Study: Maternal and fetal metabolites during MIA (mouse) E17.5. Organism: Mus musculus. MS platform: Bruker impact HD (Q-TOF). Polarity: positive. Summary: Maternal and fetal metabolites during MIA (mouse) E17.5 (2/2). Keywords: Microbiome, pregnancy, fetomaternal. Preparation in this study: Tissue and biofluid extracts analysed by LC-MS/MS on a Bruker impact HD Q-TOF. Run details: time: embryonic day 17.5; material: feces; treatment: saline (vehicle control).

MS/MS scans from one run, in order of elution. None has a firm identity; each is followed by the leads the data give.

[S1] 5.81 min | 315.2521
pico m/z 81.069, int. 334 "C6H9+"
pico m/z 85.065, int. 67 "C5H9O+"
pico m/z 95.085, int. 254 "C7H11+"
pico m/z 97.099, int. 67
pico m/z 109.101, int. 193 "C8H13+"
pico m/z 121.101, int. 160 "C9H13+ (C9H22O4 lost)"
pico m/z 123.114, int. 132
pico m/z 133.102, int. 72
pico m/z 137.132, int. 67 "C10H17+ (C8H18O4 lost)"
pico m/z 147.115, int. 103 "C11H15+ (C7H20O4 lost)"
pico m/z 149.131, int. 65 "C11H17+ (C7H18O4 lost)"
pico m/z 155.109, int. 90
pico m/z 163.148, int. 108 "C12H19+ (C6H16O4 lost)"
pico m/z 165.128, int. 66 "C11H17O+ (C7H18O3 lost)"
pico m/z 173.121, int. 106
pico m/z 179.144, int. 94
pico m/z 187.147, int. 67
pico m/z 243.210, int. 122 "C18H27+ (H8O4 lost)"
pico m/z 261.221, int. 246 "C18H29O+ (3 H2O lost)"
pico m/z 279.233, int. 999
pico m/z 280.234, int. 261
pico m/z 297.241, int. 365 "C18H33O3+ (H2O lost)"
ID: Composition C18H35O4+; not identified further.

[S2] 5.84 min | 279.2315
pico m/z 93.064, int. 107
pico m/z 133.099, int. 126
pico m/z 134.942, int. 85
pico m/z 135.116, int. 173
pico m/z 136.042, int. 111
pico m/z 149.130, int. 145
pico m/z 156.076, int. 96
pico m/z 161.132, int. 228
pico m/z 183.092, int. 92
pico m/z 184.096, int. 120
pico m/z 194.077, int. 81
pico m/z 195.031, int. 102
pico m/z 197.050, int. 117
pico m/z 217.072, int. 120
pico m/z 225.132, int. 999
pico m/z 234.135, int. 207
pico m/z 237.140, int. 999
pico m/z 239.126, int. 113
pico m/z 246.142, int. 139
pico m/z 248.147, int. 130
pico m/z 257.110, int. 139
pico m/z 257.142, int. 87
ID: Best ion formula, uncertain: C18H31O2+. Much of the strong signal is not assigned to this ion.

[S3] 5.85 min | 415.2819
pico m/z 119.084, int. 66
pico m/z 133.101, int. 44 "C10H13+"
pico m/z 135.117, int. 76 "C10H15+"
pico m/z 147.115, int. 62
pico m/z 161.128, int. 52
pico m/z 175.148, int. 77 "C13H19+"
pico m/z 187.150, int. 44
pico m/z 195.136, int. 56 "C12H19O2+"
pico m/z 201.162, int. 74 "C15H21+"
pico m/z 261.187, int. 53
pico m/z 339.269, int. 77
pico m/z 357.277, int. 999 "C24H37O2+ (H3NaO2 lost)"
pico m/z 358.282, int. 206
pico m/z 375.289, int. 227 "C24H39O3+ (HNaO lost)"
pico m/z 376.293, int. 42
pico m/z 413.242, int. 47
pico m/z 415.280, int. 288 "precursor"
ID: Likely ChenoDeoxyCholic acid, CC(CCC(=O)O)C1CCC2C3C(O)CC4CC(O)CCC4(C)C3CCC12C or a close isomer (C24H40O4, [M+Na]+). Class: Steroids and steroid derivatives.
Ranked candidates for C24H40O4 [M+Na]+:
- Deoxycholic acid, CC(CCC(=O)O)C1CCC2C3CCC4CC(O)CCC4(C)C3CC(O)C12C: 30%
- ChenoDeoxyCholic acid, CC(CCC(=O)O)C1CCC2C3C(O)CC4CC(O)CCC4(C)C3CCC12C: 8%
- CC(CCC(=O)O)C1CCC2C3CCC4CC(O)CCC4(C)C3C(O)CC12C: 5%
- CC(CCC(=O)O)C1CC(O)C2C3CCC4CC(O)CCC4(C)C3CCC12C: 3%
- none of these: 54%

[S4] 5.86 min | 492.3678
pico m/z 100.075, int. 230 "C5H10NO+"
pico m/z 118.086, int. 188 "C5H12NO2+"
pico m/z 119.086, int. 39
pico m/z 145.099, int. 43
pico m/z 147.115, int. 55 "C11H15+"
pico m/z 149.133, int. 42 "C11H17+"
pico m/z 159.117, int. 55 "C12H15+"
pico m/z 161.131, int. 54 "C12H17+"
pico m/z 200.127, int. 61 "C10H18NO3+"
pico m/z 215.178, int. 85 "C16H23+"
pico m/z 227.178, int. 43 "C17H23+"
pico m/z 229.158, int. 69 "C16H21O+"
pico m/z 339.265, int. 202
pico m/z 340.267, int. 40
pico m/z 456.346, int. 939 "C29H46NO3+ (2 H2O lost)"
pico m/z 457.349, int. 293
pico m/z 458.354, int. 66
pico m/z 474.357, int. 529 "C29H48NO4+ (H2O lost)"
pico m/z 475.358, int. 158
pico m/z 492.368, int. 999
ID: C29H50NO5+; most likely C29H49NO5 as [M+H]+. No structure assigned. Class: Steroids and steroid derivatives.
Ranked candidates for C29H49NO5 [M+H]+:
- CC(CCC(=O)NCCCCC(=O)O)C1CCC2C3CC(O)C4CC(O)CCC4(C)C3CCC12C (in silico): 6%
- Val-UDCA, CC(C)C(NC(=O)CCC(C)C1CCC2C3C(O)CC4CC(O)CCC4(C)C3CCC12C)C(=O)O: 4%
- none of these: 90%

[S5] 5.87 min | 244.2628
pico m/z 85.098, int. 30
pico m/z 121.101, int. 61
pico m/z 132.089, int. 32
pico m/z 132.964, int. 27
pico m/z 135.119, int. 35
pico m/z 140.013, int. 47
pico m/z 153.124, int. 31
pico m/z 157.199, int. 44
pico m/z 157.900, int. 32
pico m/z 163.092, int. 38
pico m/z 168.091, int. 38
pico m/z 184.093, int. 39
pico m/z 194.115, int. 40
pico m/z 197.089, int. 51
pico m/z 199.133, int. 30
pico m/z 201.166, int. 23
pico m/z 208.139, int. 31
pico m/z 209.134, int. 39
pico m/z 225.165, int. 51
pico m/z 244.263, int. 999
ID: Best ion formula, uncertain: C15H34NO+.

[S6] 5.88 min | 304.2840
pico m/z 118.086, int. 18 "C5H12NO2+ (C12H26O lost)"
pico m/z 122.081, int. 20 "C4H12NO3+ (C13H26 lost)"
pico m/z 256.263, int. 153 "C16H34NO+ (CH4O2 lost)"
pico m/z 257.267, int. 21
pico m/z 286.275, int. 12 "C17H36NO2+ (H2O lost)"
pico m/z 304.284, int. 999 "precursor"
ID: [M+H]+ of C17H37NO3; a weak lead is N,N-bis(2-hydroxyethyl)tridecan-1-amine oxide, CCCCCCCCCCCCC[N+]([O-])(CCO)CCO or something close to it. Class: Organonitrogen compounds.
Ranked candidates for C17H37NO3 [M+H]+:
- N,N-bis(2-hydroxyethyl)tridecan-1-amine oxide, CCCCCCCCCCCCC[N+]([O-])(CCO)CCO: 40%
- none of these: 60%

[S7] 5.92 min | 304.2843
pico m/z 118.086, int. 29 "C5H12NO2+ (C12H26O lost)"
pico m/z 122.081, int. 51 "C4H12NO3+ (C13H26 lost)"
pico m/z 256.263, int. 260 "C16H34NO+ (CH4O2 lost)"
pico m/z 257.268, int. 45
pico m/z 287.200, int. 22
pico m/z 302.269, int. 11
pico m/z 304.283, int. 999 "precursor"
ID: [M+H]+ of C17H37NO3; a weak lead is N,N-bis(2-hydroxyethyl)tridecan-1-amine oxide, CCCCCCCCCCCCC[N+]([O-])(CCO)CCO or something close to it. Class: Organonitrogen compounds.
Ranked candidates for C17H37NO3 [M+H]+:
- N,N-bis(2-hydroxyethyl)tridecan-1-amine oxide, CCCCCCCCCCCCC[N+]([O-])(CCO)CCO: 39%
- none of these: 61%

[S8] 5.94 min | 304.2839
pico m/z 88.075, int. 10 "C4H10NO+"
pico m/z 118.086, int. 32 "C5H12NO2+ (C12H26O lost)"
pico m/z 122.080, int. 40 "C4H12NO3+ (C13H26 lost)"
pico m/z 256.263, int. 227 "C16H34NO+ (CH4O2 lost)"
pico m/z 257.267, int. 34
pico m/z 286.281, int. 15
pico m/z 287.171, int. 10
pico m/z 287.206, int. 34
pico m/z 288.201, int. 11
pico m/z 302.270, int. 21
pico m/z 304.284, int. 999 "precursor"
ID: C17H38NO3+; most likely C17H37NO3 as [M+H]+. No structure assigned. A better scan would help confirm this.

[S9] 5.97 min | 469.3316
pico m/z 95.085, int. 80 "C7H11+"
pico m/z 109.102, int. 68
pico m/z 119.083, int. 66
pico m/z 121.101, int. 126 "C9H13+"
pico m/z 135.120, int. 65
pico m/z 149.131, int. 79 "C11H17+"
pico m/z 161.135, int. 70
pico m/z 173.131, int. 194 "C13H17+"
pico m/z 175.147, int. 79 "C13H19+"
pico m/z 187.149, int. 140
pico m/z 189.164, int. 149 "C14H21+"
pico m/z 191.143, int. 76 "C13H19O+"
pico m/z 191.178, int. 282 "C14H23+"
pico m/z 203.179, int. 215 "C15H23+"
pico m/z 205.194, int. 146 "C15H25+"
pico m/z 217.193, int. 192 "C16H25+"
pico m/z 218.200, int. 65
pico m/z 265.139, int. 95
pico m/z 279.159, int. 90 "C16H23O4+ (C14H22 lost)"
pico m/z 446.228, int. 68
pico m/z 467.291, int. 75
pico m/z 469.331, int. 999 "precursor"
ID: Best ion formula, uncertain: C30H45O4+.

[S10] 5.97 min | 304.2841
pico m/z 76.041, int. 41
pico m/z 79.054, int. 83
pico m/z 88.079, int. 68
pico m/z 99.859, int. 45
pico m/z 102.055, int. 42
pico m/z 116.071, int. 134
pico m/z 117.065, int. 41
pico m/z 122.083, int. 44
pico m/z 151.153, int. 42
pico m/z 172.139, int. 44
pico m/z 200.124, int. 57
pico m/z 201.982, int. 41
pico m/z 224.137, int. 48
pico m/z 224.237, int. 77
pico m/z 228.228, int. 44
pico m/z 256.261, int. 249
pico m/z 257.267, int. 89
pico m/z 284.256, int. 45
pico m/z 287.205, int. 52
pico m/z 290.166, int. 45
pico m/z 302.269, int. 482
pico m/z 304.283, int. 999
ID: Best ion formula, uncertain: C17H38NO3+.

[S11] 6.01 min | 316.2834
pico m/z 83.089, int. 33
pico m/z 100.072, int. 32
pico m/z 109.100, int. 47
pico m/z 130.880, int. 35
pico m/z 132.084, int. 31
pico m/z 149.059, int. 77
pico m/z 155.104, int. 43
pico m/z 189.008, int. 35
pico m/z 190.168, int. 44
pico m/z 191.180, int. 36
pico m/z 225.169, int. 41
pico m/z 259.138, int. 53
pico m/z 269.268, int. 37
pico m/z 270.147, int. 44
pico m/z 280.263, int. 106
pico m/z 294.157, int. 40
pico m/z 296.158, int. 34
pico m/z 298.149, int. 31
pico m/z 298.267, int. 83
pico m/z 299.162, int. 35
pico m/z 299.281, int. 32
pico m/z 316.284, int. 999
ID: Best ion formula, uncertain: C18H38NO3+.

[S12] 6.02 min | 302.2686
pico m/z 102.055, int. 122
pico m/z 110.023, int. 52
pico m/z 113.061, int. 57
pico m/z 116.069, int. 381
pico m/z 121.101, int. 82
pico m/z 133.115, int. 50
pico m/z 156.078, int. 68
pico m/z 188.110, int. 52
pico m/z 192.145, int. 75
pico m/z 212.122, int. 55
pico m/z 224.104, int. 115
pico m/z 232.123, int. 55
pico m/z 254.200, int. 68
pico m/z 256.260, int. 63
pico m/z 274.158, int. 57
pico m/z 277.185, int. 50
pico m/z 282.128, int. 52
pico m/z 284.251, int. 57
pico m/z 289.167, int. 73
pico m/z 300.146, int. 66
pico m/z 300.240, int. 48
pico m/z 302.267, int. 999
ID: Best ion formula, uncertain: C17H36NO3+.

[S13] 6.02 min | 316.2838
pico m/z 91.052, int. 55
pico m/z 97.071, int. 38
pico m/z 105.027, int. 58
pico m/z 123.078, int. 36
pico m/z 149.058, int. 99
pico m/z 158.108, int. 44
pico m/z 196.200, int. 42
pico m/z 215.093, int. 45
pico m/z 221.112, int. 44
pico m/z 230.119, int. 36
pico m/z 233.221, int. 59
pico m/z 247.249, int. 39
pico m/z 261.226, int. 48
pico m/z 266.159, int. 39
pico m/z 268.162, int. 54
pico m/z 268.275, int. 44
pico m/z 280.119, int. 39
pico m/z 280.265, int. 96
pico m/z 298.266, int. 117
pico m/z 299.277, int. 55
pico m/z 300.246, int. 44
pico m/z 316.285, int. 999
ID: Best ion formula, uncertain: C18H38NO3+.

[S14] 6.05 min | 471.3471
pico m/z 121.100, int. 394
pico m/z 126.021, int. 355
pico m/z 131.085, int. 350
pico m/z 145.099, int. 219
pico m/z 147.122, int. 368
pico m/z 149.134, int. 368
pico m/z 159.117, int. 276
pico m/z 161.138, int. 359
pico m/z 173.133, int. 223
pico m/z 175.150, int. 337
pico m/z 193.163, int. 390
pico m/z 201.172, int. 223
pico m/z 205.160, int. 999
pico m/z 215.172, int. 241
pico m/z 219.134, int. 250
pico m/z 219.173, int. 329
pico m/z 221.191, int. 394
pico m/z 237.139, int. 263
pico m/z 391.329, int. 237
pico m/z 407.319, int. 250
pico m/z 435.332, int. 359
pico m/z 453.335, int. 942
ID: Precursor loses H2O to 453.335. Low-mass fragments fit 173.133 C13H17+, 159.117 C12H15+, 131.085 C10H11+, 121.100 C9H13+. No formula scored well. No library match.

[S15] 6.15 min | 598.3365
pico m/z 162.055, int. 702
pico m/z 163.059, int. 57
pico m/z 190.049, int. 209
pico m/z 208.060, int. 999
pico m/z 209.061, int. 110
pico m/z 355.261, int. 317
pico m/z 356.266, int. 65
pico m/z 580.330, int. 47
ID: No formula scored well. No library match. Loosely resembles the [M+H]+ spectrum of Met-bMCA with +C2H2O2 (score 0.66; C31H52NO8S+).

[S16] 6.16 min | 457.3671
pico m/z 119.084, int. 516 "C9H11+"
pico m/z 133.101, int. 372 "C10H13+"
pico m/z 135.081, int. 223 "C9H11O+"
pico m/z 145.101, int. 262 "C11H13+"
pico m/z 147.114, int. 389
pico m/z 149.133, int. 243
pico m/z 161.132, int. 317 "C12H17+"
pico m/z 175.148, int. 496 "C13H19+"
pico m/z 187.149, int. 230
pico m/z 189.163, int. 356 "C14H21+"
pico m/z 191.179, int. 431 "C14H23+"
pico m/z 193.159, int. 238 "C13H21O+"
pico m/z 201.166, int. 313
pico m/z 202.171, int. 221 "C15H22+•"
pico m/z 203.179, int. 269 "C15H23+"
pico m/z 205.157, int. 385 "C14H21O+"
pico m/z 205.192, int. 300
pico m/z 233.189, int. 297 "C16H25O+"
pico m/z 421.344, int. 304 "C30H45O+ (2 H2O lost)"
pico m/z 439.360, int. 533
pico m/z 455.352, int. 698
pico m/z 457.362, int. 999 "precursor"
ID: C30H49O3+; most likely C30H48O3 as [M+H]+. No structure assigned.
Ranked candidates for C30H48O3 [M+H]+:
- CC1CCC2(C=O)CCC3(C)C(=CCC4C5(C)CC(O)C(O)C(C)(C)C5CCC43C)C2C1C: 6%
- C=C(C=O)C1CCC2(C)C(O)CC3(C)C(CCC4C5(C)CCC(O)C(C)(C)C5CCC43C)C12: 4%
- none of these: 90%

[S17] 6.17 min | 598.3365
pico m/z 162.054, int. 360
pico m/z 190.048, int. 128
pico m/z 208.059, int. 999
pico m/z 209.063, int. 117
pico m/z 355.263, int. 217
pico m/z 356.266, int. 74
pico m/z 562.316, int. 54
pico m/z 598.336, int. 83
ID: No formula scored well. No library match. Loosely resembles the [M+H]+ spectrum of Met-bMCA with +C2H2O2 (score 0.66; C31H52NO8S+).

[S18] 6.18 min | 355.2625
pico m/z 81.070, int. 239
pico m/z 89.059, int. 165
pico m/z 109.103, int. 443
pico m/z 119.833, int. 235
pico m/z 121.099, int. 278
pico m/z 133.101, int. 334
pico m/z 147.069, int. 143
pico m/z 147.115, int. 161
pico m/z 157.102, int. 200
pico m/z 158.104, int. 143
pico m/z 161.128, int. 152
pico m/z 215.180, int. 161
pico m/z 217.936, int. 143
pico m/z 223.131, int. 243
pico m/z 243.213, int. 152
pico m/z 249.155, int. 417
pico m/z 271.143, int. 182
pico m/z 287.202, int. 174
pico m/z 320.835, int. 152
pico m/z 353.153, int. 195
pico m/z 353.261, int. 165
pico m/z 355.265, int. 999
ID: Low-mass fragments fit 133.101 C10H13+, 89.059 C4H9O2+, 81.070 C6H9+. Commonly read as 89.059 (polyethylene glycol unit), though other structures fit. No formula scored well. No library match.

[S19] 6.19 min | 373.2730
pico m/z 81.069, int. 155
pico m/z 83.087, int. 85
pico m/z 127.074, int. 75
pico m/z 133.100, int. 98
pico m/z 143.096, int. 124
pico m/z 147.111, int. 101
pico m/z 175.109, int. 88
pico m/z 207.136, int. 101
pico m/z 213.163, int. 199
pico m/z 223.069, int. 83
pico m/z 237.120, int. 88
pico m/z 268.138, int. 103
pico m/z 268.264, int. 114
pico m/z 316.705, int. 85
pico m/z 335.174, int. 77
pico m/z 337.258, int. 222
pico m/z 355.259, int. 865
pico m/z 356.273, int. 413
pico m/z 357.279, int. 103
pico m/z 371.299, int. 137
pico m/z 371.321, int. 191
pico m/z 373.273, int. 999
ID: Composition C24H37O3+; not identified further.

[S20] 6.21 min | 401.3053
pico m/z 95.087, int. 65
pico m/z 119.083, int. 138
pico m/z 129.092, int. 86 "C7H13O2+"
pico m/z 133.102, int. 93
pico m/z 135.117, int. 74 "C10H15+"
pico m/z 137.092, int. 104
pico m/z 147.119, int. 143
pico m/z 159.116, int. 243 "C12H15+"
pico m/z 161.132, int. 87 "C12H17+"
pico m/z 177.125, int. 80 "C12H17O+"
pico m/z 185.138, int. 67
pico m/z 275.196, int. 82
pico m/z 301.209, int. 63
pico m/z 319.241, int. 71 "C24H31+ (C2H10O3 lost)"
pico m/z 337.254, int. 260
pico m/z 355.256, int. 101
pico m/z 356.266, int. 68
pico m/z 371.291, int. 152 "C25H39O2+ (CH2O lost)"
pico m/z 383.294, int. 999 "C26H39O2+ (H2O lost)"
pico m/z 384.299, int. 264
pico m/z 399.326, int. 79
pico m/z 401.305, int. 835 "precursor"
ID: [M+H-2H2O]+ of C26H44O5; a weak lead is CCOC(=O)CCC(C)C1CCC2C3C(O)C(O)C4CC(O)CCC4(C)C3CCC12C or something close to it. Class: Steroids and steroid derivatives.
Ranked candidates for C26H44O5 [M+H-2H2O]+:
- CCOC(=O)CCC(C)C1CCC2C3C(O)C(O)C4CC(O)CCC4(C)C3CCC12C: 40%
- none of these: 60%

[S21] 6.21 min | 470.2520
pico m/z 88.036, int. 63
pico m/z 106.048, int. 252 "C3H8NO3+"
pico m/z 119.085, int. 52 "C9H11+"
pico m/z 147.116, int. 59 "C11H15+"
pico m/z 155.010, int. 66 "C3H8O5P+"
pico m/z 159.116, int. 41 "C12H15+"
pico m/z 171.116, int. 43 "C13H15+"
pico m/z 173.023, int. 40
pico m/z 285.240, int. 999 "C17H33O3+ (C3H8NO6P lost)"
pico m/z 286.244, int. 190
pico m/z 298.236, int. 179 "C17H32NO3+ (C3H9O6P lost)"
pico m/z 355.271, int. 125
pico m/z 365.210, int. 318 "C17H34O6P+ (C3H7NO3 lost)"
pico m/z 409.313, int. 48
pico m/z 452.239, int. 199 "C20H39NO8P+ (H2O lost)"
pico m/z 455.306, int. 41
pico m/z 468.322, int. 120
pico m/z 470.249, int. 371 "precursor"
ID: A weak lead: LPS 14:0, C20H40NO9P, [M+H]+.

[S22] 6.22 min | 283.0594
pico m/z 123.006, int. 81
pico m/z 153.018, int. 9 "C7H5O4+ (C9H6O lost)"
pico m/z 165.066, int. 7
pico m/z 183.090, int. 9
pico m/z 227.057, int. 8
pico m/z 227.088, int. 13
pico m/z 253.049, int. 159 "C15H9O4+ (CH2O lost)"
pico m/z 254.052, int. 27
pico m/z 255.070, int. 15
pico m/z 281.139, int. 7
pico m/z 283.059, int. 999 "precursor"
ID: Best ion formula, uncertain: C16H11O5+.
Ranked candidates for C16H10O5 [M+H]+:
- O=c1c2c(-c3ccccc3)oc3ccc(c(O)c13)OCO2: 18%
- Dehydromaackiain, Oc1ccc2c(c1)OCc1c-2oc2cc3c(cc12)OCO3: 16%
- 3,9-dihydroxy-8-(3-hydroxyprop-1-ynyl)benzo[c]chromen-6-one, O=c1oc2cc(O)ccc2c2cc(O)c(C#CCO)cc12: 3%
- none of these: 63%
